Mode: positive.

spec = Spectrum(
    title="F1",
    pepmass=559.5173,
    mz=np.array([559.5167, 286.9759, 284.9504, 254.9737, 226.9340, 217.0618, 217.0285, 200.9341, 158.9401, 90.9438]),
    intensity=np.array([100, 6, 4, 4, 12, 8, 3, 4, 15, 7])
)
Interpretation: Likely inorganic or metal-containing ion. This scan alone may not settle the call. Retention 12.0 min.

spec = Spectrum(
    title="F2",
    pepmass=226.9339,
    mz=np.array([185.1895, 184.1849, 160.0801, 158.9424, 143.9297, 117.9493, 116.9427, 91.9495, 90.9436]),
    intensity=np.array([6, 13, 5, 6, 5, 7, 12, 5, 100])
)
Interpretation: Likely inorganic or metal-containing ion. Retention 12.1 min.

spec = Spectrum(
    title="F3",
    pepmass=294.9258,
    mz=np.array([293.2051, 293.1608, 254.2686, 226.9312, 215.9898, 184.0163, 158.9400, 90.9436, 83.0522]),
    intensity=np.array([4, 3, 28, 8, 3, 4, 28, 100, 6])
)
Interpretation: Likely inorganic or metal-containing ion. Retention 12.1 min.

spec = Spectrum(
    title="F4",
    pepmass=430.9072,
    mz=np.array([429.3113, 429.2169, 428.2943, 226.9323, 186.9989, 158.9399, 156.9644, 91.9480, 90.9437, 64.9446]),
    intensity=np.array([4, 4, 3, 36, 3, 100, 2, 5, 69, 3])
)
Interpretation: Likely inorganic or metal-containing ion. Retention 12.1 min.

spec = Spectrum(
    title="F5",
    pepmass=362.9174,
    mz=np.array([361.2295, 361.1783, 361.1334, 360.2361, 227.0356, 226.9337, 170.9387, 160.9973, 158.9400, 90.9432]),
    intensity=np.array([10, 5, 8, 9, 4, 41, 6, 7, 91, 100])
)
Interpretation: Likely inorganic or metal-containing ion. Retention 12.1 min.

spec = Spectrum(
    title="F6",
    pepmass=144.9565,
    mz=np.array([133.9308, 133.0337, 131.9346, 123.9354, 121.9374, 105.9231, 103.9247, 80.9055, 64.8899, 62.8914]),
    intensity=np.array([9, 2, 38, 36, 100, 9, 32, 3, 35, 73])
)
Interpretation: Likely inorganic or metal-containing ion. Retention 12.2 min.

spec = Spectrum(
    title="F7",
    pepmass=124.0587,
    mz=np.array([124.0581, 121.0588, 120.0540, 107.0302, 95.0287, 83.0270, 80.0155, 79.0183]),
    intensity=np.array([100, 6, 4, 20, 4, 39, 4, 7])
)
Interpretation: Ion formula probably C2H7N5Na+. This scan alone may not settle the call. Retention 12.2 min.

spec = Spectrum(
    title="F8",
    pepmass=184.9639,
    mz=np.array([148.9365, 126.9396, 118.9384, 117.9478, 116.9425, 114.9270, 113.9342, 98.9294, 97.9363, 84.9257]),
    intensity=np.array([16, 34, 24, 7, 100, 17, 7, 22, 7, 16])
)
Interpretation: Likely inorganic or metal-containing ion. Retention 12.3 min.

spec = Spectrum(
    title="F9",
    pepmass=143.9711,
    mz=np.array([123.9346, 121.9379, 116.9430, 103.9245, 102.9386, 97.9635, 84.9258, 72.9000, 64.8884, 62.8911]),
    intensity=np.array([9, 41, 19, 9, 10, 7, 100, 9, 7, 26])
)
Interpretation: Likely inorganic or metal-containing ion. Retention 12.4 min.

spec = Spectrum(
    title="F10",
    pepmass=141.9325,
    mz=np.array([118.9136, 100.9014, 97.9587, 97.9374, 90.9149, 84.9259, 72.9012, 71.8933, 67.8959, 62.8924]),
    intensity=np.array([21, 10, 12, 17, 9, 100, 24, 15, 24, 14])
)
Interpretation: Likely inorganic or metal-containing ion. Retention 12.4 min.

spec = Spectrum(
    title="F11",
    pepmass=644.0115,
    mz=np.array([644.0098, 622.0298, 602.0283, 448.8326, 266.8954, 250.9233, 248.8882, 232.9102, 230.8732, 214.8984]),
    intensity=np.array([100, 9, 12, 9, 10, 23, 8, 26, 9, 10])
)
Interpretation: Likely inorganic or metal-containing ion. Retention 12.4 min.

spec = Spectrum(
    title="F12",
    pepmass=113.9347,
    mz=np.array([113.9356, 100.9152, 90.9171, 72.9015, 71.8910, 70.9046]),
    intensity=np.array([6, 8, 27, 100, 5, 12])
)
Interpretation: Likely inorganic or metal-containing ion. Retention 12.5 min.

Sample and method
Sample origin: Cyanobacteria
MS platform: maXis
Method: C18 reversed phase, ESI, maXis Q-TOF
Title: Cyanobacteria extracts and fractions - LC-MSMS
Keywords: Cyanobacteria
Repository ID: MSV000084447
